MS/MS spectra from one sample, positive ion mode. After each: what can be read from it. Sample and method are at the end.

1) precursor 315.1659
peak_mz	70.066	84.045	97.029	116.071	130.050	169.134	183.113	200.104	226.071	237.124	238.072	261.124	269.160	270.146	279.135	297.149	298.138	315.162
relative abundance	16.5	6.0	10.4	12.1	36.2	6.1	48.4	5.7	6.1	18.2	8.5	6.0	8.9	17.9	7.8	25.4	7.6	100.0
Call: Precursor loses CH3NO to 270.146. Small ions: 130.050 C5H8NO3+, 116.071 C5H10NO2+, 70.066 C4H8N+. Possible markers: 70.066 (proline immonium). No confident formula. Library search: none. Eluted at 308 s.

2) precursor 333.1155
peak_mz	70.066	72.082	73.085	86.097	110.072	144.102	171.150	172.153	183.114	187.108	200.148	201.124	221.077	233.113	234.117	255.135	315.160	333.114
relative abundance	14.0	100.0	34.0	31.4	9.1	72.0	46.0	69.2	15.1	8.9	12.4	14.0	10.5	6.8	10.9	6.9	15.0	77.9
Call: Small ions: 144.102 C7H14NO2+, 86.097 C5H12N+, 72.082 C4H10N+. Possible markers: 86.097 (leucine or isoleucine immonium). No confident formula. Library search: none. Eluted at 308 s.

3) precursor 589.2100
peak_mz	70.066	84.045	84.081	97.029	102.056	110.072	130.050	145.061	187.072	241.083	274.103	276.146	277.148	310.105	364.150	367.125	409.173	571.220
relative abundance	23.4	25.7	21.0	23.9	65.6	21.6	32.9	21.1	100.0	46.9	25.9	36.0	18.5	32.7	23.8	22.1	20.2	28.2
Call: Small ions: 130.050 C5H8NO3+, 102.056 C4H8NO2+, 84.045 C4H6NO+. Possible markers: 84.045 (glutamate or glutamine fragment). Ranked ion formulas (unconfirmed): C22H33N6O13+, score 0.20. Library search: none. Eluted at 308 s.

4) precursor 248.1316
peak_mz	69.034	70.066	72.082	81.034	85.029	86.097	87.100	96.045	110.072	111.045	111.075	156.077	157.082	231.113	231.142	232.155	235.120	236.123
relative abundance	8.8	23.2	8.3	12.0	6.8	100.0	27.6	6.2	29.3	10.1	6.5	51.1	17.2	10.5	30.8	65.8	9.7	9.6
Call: Small ions: 86.097 C5H12N+, 70.066 C4H8N+, 69.034 C4H5O+. Possible markers: 86.097 (leucine or isoleucine immonium), 70.066 (proline immonium). No confident formula. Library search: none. Eluted at 308 s.

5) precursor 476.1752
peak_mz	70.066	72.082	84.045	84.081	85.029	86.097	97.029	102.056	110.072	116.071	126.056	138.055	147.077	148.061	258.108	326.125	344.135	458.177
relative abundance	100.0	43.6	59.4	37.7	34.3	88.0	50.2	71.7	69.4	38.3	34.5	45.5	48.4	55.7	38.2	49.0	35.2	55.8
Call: Precursor loses C5H8O4 to 344.135. Small ions: 102.056 C4H8NO2+, 86.097 C5H12N+, 70.066 C4H8N+. Possible markers: 86.097 (leucine or isoleucine immonium), 70.066 (proline immonium). No confident formula. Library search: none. Eluted at 308 s.

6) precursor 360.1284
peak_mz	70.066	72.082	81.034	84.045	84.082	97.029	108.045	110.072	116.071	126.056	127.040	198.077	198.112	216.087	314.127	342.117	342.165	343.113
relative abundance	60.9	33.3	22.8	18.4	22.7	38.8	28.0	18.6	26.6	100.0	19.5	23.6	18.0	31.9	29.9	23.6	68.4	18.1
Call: Precursor loses C6H10O5 to 198.077. C15H22NO9+; most likely C15H21NO9 as [M+H]+. No structure assigned. Eluted at 309 s.

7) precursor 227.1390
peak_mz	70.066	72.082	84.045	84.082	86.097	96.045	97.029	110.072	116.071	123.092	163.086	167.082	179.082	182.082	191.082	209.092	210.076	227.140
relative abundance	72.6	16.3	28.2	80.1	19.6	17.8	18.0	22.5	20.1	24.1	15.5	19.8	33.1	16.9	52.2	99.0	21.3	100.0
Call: Precursor loses C2H7N to 182.082. Best ion formula, uncertain: C11H19N2O3+. Eluted at 309 s.

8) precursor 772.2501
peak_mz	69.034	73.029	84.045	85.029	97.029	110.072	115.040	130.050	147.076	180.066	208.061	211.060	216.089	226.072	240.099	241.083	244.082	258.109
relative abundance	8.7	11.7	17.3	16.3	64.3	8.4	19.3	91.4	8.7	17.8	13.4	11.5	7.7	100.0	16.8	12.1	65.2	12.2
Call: Small ions: 130.050 C5H8NO3+, 115.040 C5H7O3+, 97.029 C5H5O2+. No confident formula. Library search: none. Eluted at 309 s.

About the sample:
Source given for the study: cereal vinegar sediment (food)
Instrument: Q Exactive HF-X
Preparation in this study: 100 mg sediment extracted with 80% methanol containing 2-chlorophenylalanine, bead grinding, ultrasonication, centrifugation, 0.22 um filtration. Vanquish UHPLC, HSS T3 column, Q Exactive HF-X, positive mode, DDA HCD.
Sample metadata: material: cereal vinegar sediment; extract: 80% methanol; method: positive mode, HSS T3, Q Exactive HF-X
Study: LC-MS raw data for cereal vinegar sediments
